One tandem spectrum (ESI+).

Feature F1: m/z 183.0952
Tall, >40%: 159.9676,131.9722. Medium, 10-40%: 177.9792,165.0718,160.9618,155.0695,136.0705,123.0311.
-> Likely inorganic or metal-containing ion. A better scan would help confirm this. Confidence 0.75. It comes off at 0.8 min.

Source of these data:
Organism or sample type: Homo sapiens
Acquired on: maXis
Preparation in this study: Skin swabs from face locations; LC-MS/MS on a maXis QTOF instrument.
Run details: treatment: Colgate facial cleanser; time: day 1, 4 hours after first use; material: facial skin swab
Study: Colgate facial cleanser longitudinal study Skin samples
